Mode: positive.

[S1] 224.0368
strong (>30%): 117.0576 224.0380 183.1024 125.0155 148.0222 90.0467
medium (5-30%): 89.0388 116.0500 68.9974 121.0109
Tentative composition C10H10NO3S+. tR 1.3 min. CE 53.
Peak formulas, by exact mass: 68.9974: C3HO2+ | 89.0388: C7H5+ | 90.0467: C7H6+• | 116.0500: C8H6N+ | 117.0576: C8H7N+• | 121.0109: C7H5S+ | 148.0222: C8H6NS+ (C2H4O3 lost) | 224.0380: C10H10NO3S+ precursor
Candidates for C10H9NO3S [M+H]+, with the chance of each: 2-methylsulfonyl-1H-indole-3-carbaldehyde, CS(=O)(=O)c1[nH]c2ccccc2c1C=O: 0.33 | 3-methylsulfonyl-1H-quinolin-4-one, CS(=O)(=O)c1c[nH]c2ccccc2c1=O: 0.23 | something else: 0.44

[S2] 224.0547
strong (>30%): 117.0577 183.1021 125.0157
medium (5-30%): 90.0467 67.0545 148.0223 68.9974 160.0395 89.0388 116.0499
Tentative composition C12H12ClO2+. What was isolated is the M+1 isotope of that ion. The spectrum may be mixed. tR 1.3 min. CE 53.

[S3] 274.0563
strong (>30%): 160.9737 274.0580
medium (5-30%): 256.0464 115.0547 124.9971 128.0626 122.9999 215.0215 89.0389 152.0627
Tentative composition C13H16Cl2NO+. What was isolated is the M+2 isotope of that ion. tR 1.3 min. CE 53.

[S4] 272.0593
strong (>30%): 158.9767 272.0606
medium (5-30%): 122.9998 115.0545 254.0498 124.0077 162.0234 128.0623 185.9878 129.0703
Likely formula C13H15Cl2NO ([M+H]+, ion C13H16Cl2NO+). Class: Benzene and substituted derivatives. tR 1.3 min. CE 53.
Peak formulas, by exact mass: 115.0545: C9H7+ | 122.9998: C7H4Cl+ | 129.0703: C10H9+ | 158.9767: C7H5Cl2+ | 185.9878: C8H6Cl2N+ (C5H10O lost) | 254.0498: C13H14Cl2N+ (H2O lost) | 272.0606: C13H16Cl2NO+ precursor
Candidates for C13H15Cl2NO [M+H]+, with the chance of each: CNC1(c2cccc(Cl)c2Cl)CCCCC1=O (in silico): 0.09 | CNC1(c2ccc(Cl)c(Cl)c2)CCCCC1=O (in silico): 0.05 | something else: 0.86

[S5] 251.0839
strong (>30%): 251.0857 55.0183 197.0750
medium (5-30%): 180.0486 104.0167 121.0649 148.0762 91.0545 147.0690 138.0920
Likely formula C12H14N2O2S ([M+H]+, ion C12H15N2O2S+). tR 1.3 min. CE 53.
Peak formulas, by exact mass: 55.0183: C3H3O+ | 91.0545: C7H7+ | 104.0167: C3H6NOS+ | 121.0649: C8H9O+ | 138.0920: C8H12NO+ | 147.0690: C9H9NO+• | 148.0762: C9H10NO+ | 180.0486: C9H10NOS+ (C3H5NO lost) | 197.0750: C9H13N2OS+ (C3H2O lost) | 251.0857: C12H15N2O2S+ precursor
Candidates for C12H14N2O2S [M+H]+, with the chance of each: Cc1cc(O)cc(C)c1N=C1NC(=O)CCS1 (in silico): 0.08 | Cc1ccc(O)c(C)c1NC1=NC(=O)CCS1 (in silico): 0.05 | something else: 0.87

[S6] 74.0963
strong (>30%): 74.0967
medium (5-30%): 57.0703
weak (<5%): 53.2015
The ion is C4H12N+. Class: Organonitrogen compounds. A better scan would help confirm this. tR 1.3 min. CE 53.
Peak formulas, by exact mass: 57.0703: C4H9+ (NH3 lost) | 74.0967: C4H12N+ precursor

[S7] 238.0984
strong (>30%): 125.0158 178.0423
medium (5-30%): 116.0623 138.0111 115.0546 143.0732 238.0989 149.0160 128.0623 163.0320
Likely formula C13H16ClNO ([M+H]+, ion C13H17ClNO+). tR 1.3 min. CE 53.
Peak formulas, by exact mass: 115.0546: C9H7+ | 116.0623: C9H8+• | 125.0158: C7H6Cl+ | 128.0623: C10H8+• | 138.0111: C7H5ClN+ | 143.0732: C10H9N+• | 149.0160: C9H6Cl+ (C4H11NO lost) | 163.0320: C10H8Cl+ (C3H9NO lost) | 178.0423: C10H9ClN+ (C3H8O lost) | 238.0989: C13H17ClNO+ precursor
Candidates for C13H16ClNO [M+H]+, with the chance of each: Ketamine, CNC1(c2ccccc2Cl)CCCCC1=O: 0.44 | N-[(4-chlorophenyl)-cyclohexylmethylidene]hydroxylamine, ON=C(c1ccc(Cl)cc1)C1CCCCC1: 0.05 | something else: 0.51

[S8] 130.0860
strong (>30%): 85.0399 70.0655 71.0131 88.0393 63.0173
The ion is C6H12NO2+. tR 1.3 min. CE 53.
Peak formulas, by exact mass: 70.0655: C4H8N+ (C2H4O2 lost) | 71.0131: C3H3O2+ (C3H9N lost) | 88.0393: C3H6NO2+ (C3H6 lost)
Candidates for C6H11NO2 [M+H]+, with the chance of each: Methyl D-prolinate, COC(=O)C1CCCN1: 0.11 | O=C(O)CC1CCCN1: 0.04 | 3-(1,3-dioxol-2-yl)propan-1-amine, NCCCC1OC=CO1: 0.03 | something else: 0.82

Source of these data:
Sample origin: Rattus norvegicus
Instrument: Thermo Q Exactive Orbitrap
Sample metadata: treatment: vehicle (saline); material: serum; health: chronic social isolation (depression model); time: 3 weeks treatment; chromatography: HILIC; SeQuant ZIC-HILIC (150 x 2.1mm,5um); group: Chronic social isolation
Data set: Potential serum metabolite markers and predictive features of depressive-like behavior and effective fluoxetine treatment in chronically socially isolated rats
